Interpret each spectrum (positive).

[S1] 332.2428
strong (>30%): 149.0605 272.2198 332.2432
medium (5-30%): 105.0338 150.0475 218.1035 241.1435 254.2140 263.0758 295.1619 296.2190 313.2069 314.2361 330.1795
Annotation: Best ion formula, uncertain: C17H34NO5+. tR 3.2 min.
Peak formulas, by exact mass: 105.0338: C7H5O+ | 149.0605: C9H9O2+ | 218.1035: C9H16NO5+ | 254.2140: C15H28NO2+ | 272.2198: C15H30NO3+ | 296.2190: C17H30NO3+ | 314.2361: C17H32NO4+ | 332.2432: C17H34NO5+ precursor

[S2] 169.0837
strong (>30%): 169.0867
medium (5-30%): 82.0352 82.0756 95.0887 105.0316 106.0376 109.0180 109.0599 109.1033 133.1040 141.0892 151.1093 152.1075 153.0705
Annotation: Best ion formula, uncertain: C9H13O3+. This scan alone may not settle the call. tR 3.0 min.

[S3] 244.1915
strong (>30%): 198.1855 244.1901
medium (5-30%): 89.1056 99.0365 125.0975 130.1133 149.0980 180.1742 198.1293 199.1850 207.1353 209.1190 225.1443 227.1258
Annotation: Best ion formula, uncertain: C13H26NO3+. tR 3.0 min.
Peak formulas, by exact mass: 125.0975: C8H13O+ | 180.1742: C12H22N+ | 198.1855: C12H24NO+ | 244.1901: C13H26NO3+ precursor

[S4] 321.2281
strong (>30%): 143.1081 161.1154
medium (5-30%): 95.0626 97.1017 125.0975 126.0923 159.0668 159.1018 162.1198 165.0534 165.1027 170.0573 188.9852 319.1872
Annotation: Ion formula C16H33O6+; adduct and structure open. This scan alone may not settle the call. tR 2.7 min.
Peak formulas, by exact mass: 97.1017: C7H13+ | 125.0975: C8H13O+ | 143.1081: C8H15O2+ | 159.0668: C7H11O4+ | 159.1018: C8H15O3+

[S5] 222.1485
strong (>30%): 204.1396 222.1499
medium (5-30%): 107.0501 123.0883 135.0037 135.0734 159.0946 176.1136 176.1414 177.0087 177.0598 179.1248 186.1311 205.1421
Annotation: Best ion formula, uncertain: C13H20NO2+. tR 2.5 min.

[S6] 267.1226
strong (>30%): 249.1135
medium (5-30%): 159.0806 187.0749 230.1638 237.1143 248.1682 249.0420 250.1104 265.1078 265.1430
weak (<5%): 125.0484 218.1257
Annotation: Best ion formula, uncertain: C14H19O5+. tR 2.7 min.
Peak formulas, by exact mass: 159.0806: C11H11O+ | 187.0749: C12H11O2+ | 237.1143: C13H17O4+ | 249.1135: C14H17O4+

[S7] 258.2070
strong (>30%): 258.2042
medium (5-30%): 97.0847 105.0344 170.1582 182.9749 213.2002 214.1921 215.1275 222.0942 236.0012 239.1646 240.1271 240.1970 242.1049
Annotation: Best ion formula, uncertain: C14H28NO3+. This scan alone may not settle the call. tR 2.9 min.

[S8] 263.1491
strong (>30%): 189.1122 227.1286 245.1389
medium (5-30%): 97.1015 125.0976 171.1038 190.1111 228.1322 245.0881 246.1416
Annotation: A weak lead: MG 9:1;O2, C12H22O6, [M+H]+. tR 3.0 min.
Peak formulas, by exact mass: 97.1015: C7H13+ | 125.0976: C8H13O+ | 189.1122: C9H17O4+ | 227.1286: C12H19O4+ | 245.1389: C12H21O5+

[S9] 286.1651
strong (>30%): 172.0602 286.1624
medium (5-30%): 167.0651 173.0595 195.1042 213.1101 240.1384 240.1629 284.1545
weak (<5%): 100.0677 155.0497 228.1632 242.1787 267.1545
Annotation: C14H24NO5+; most likely C14H23NO5 as [M+H]+. No structure assigned. This scan alone may not settle the call. tR 2.5 min.
Peak formulas, by exact mass: 155.0497: C11H7O+ | 172.0602: C7H10NO4+ | 173.0595: C11H9O2+ | 213.1101: C11H17O4+ | 286.1624: C14H24NO5+ precursor

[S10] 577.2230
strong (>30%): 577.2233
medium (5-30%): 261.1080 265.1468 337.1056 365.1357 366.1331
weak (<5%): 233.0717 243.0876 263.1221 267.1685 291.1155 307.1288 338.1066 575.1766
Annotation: Tentatively Ssioriside, COc1cc(CC(CO)C(COC2OCC(O)C(O)C2O)Cc2cc(OC)c(O)c(OC)c2)cc(OC)c1O or a related isomer (C27H38O12, [M+Na]+). Class: Lignan glycosides. This ion alone may not settle the call. tR 3.0 min.
Peak formulas, by exact mass: 243.0876: C11H15O6+ | 261.1080: C13H18NaO4+ | 307.1288: C18H20NaO3+ | 337.1056: C18H18NaO5+ | 365.1357: C20H22NaO5+ | 577.2233: C27H38NaO12+ precursor

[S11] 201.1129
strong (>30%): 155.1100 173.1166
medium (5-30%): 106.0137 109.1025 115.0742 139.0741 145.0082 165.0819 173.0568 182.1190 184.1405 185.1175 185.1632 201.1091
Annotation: Tentatively Camphoric acid, CC1(C(=O)O)CCC(C(=O)O)C1(C)C or a related isomer (C10H16O4, [M+H]+). tR 2.8 min.

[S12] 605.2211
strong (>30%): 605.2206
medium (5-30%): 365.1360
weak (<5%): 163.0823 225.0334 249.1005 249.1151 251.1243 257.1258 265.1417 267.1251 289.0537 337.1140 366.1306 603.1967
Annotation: Tentatively Lyoniresinol 9'-glucoside, COc1cc(C2c3c(cc(OC)c(O)c3OC)CC(CO)C2COC2OC(CO)C(O)C(O)C2O)cc(OC)c1O or a related isomer (C28H38O13, [M+Na]+). This scan alone may not settle the call. tR 2.7 min.
Peak formulas, by exact mass: 249.1151: C14H17O4+ | 251.1243: C12H20NaO4+ | 257.1258: C9H21O8+ | 267.1251: C14H19O5+ | 365.1360: C20H22NaO5+ | 605.2206: C28H38NaO13+ precursor
Chance of each structure for C28H38O13 [M+Na]+: Lyoniresinol 9'-glucoside, COc1cc(C2c3c(cc(OC)c(O)c3OC)CC(CO)C2COC2OC(CO)C(O)C(O)C2O)cc(OC)c1O, p=0.52 | not listed, p=0.48

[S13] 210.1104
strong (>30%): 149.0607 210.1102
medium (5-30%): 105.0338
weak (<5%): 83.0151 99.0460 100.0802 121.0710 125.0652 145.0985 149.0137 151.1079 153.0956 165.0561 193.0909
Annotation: Ion formula C11H16NO3+; adduct and structure open. This scan alone may not settle the call. tR 2.5 min.
Peak formulas, by exact mass: 105.0338: C7H5O+ | 149.0607: C9H9O2+ | 165.0561: C9H9O3+ | 210.1102: C11H16NO3+ precursor

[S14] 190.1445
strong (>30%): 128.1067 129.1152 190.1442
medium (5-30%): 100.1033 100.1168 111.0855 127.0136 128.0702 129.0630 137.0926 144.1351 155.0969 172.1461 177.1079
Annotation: Best ion formula, uncertain: C9H20NO3+. This scan alone may not settle the call. tR 2.5 min.

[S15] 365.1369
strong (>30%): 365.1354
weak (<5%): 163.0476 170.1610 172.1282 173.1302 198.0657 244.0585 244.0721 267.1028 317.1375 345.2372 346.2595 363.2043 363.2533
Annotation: Ion formula C20H22NaO5+; adduct and structure open. This ion alone may not settle the call. tR 3.2 min.

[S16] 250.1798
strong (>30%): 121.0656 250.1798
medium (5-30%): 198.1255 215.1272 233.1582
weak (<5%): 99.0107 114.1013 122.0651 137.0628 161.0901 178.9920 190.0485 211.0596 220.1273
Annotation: Best ion formula, uncertain: C15H24NO2+. tR 3.1 min.
Peak formulas, by exact mass: 121.0656: C8H9O+ | 250.1798: C15H24NO2+ precursor

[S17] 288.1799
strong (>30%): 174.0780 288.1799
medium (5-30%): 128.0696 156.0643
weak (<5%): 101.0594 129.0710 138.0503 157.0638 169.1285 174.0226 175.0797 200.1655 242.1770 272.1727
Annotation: C14H26NO5+; most likely C14H25NO5 as [M+H]+. No structure assigned. tR 2.7 min.
Peak formulas, by exact mass: 101.0594: C5H9O2+ | 128.0696: C6H10NO2+ | 156.0643: C7H10NO3+ | 157.0638: C11H9O+ | 174.0780: C7H12NO4+ | 200.1655: C11H22NO2+ | 242.1770: C13H24NO3+ | 288.1799: C14H26NO5+ precursor

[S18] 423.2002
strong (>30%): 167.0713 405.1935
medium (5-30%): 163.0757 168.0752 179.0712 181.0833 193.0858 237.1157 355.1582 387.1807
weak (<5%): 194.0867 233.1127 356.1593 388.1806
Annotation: [M+H]+ of C22H30O8; best candidate, uncertain: 5,5'-Dimethoxysecoisolariciresinol, COc1cc(CC(CO)C(CO)Cc2cc(OC)c(O)c(OC)c2)cc(OC)c1O. tR 3.0 min.
Peak formulas, by exact mass: 163.0757: C10H11O2+ | 167.0713: C9H11O3+ | 179.0712: C10H11O3+ | 193.0858: C11H13O3+ | 387.1807: C22H27O6+ | 405.1935: C22H29O7+
Chance of each structure for C22H30O8 [M+H]+: 5,5'-Dimethoxysecoisolariciresinol, COc1cc(CC(CO)C(CO)Cc2cc(OC)c(O)c(OC)c2)cc(OC)c1O, p=0.57 | not listed, p=0.43

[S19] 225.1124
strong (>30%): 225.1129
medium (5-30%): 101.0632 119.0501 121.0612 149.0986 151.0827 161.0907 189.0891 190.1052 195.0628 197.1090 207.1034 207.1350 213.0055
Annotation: Neutral losses: H2O to 207.1034. tR 2.5 min.

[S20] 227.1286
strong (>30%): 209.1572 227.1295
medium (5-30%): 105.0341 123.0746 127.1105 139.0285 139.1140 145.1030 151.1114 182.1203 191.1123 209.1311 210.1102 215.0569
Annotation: Ion formula C12H19O4+; adduct and structure open. This scan alone may not settle the call. Much of the strong signal is not assigned to this ion. tR 2.8 min.

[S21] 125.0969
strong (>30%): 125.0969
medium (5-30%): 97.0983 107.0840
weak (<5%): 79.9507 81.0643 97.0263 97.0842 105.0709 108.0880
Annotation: Ion formula C8H13O+; adduct and structure open. This scan alone may not settle the call. tR 3.1 min.

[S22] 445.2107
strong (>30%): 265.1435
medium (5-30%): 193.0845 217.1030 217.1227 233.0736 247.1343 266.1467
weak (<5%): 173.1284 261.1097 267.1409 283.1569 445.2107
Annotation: C21H33O10+; most likely C21H32O10 as [M+H]+. No structure assigned. This scan alone may not settle the call. tR 2.5 min.
Peak formulas, by exact mass: 193.0845: C11H13O3+ | 217.1030: C17H13+ | 217.1227: C14H17O2+ | 247.1343: C15H19O3+ | 265.1435: C15H21O4+ | 267.1409: C18H19O2+ | 283.1569: C15H23O5+ | 445.2107: C21H33O10+ precursor
Chance of each structure for C21H32O10 [M+H]+: dihydrophaseic acid 4-O-glucoside, CC(C=CC1(O)C2(C)COC1(C)CC(OC1OC(CO)C(O)C(O)C1O)C2)=CC(=O)O, p=0.35 | not listed, p=0.65

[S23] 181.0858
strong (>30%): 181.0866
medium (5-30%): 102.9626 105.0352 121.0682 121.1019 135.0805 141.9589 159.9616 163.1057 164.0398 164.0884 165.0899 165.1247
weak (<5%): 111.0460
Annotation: C10H13O3+; most likely C10H12O3 as [M+H]+. No structure assigned. tR 2.5 min.

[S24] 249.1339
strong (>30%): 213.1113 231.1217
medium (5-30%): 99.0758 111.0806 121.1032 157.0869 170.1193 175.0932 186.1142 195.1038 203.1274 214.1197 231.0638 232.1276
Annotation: A weak lead: MG 8:1;O2, C11H20O6, [M+H]+. tR 2.6 min.
Peak formulas, by exact mass: 111.0806: C7H11O+ | 157.0869: C8H13O3+ | 195.1038: C11H15O3+ | 203.1274: C10H19O4+ | 213.1113: C11H17O4+ | 231.1217: C11H19O5+

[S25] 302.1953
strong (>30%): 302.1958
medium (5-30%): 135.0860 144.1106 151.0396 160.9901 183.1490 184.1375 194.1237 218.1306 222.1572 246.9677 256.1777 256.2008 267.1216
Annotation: Best ion formula, uncertain: C15H28NO5+. This scan alone may not settle the call. Much of the strong signal is not assigned to this ion. tR 2.6 min.

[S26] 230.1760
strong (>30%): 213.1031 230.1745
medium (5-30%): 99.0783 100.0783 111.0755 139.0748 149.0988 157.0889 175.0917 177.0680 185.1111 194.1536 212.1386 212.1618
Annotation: Best ion formula, uncertain: C12H24NO3+. Much of the strong signal is not assigned to this ion. tR 2.6 min.

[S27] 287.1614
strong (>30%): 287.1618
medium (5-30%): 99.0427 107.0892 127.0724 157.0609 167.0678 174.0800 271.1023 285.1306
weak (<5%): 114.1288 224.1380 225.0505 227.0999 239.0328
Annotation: Fragments with one fitting formula: 114.1288 C7H16N+. tR 2.6 min.

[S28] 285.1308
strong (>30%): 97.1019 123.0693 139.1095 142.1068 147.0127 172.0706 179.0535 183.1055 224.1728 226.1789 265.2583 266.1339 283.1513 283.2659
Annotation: Fragments with one fitting formula: 97.1019 C7H13+. tR 2.8 min.

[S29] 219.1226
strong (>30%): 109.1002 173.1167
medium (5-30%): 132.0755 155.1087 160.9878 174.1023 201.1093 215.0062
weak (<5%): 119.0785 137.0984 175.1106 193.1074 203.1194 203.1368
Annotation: C10H19O5+; most likely C10H18O5 as [M+H]+. No structure assigned. This scan alone may not settle the call. tR 2.8 min.
Peak formulas, by exact mass: 109.1002: C8H13+ | 173.1167: C9H17O3+ | 193.1074: C8H17O5+

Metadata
Source: Homo sapiens
Instrument: maXis
Study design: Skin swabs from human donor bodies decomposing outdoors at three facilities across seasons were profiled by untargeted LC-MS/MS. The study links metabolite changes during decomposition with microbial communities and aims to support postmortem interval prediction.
This injection: method: reverse phase C18, positive ESI, maXis II; extract: 80% methanol; treatment: decomposition of donor body outdoors; material: skin swab; clinical group: deceased
Data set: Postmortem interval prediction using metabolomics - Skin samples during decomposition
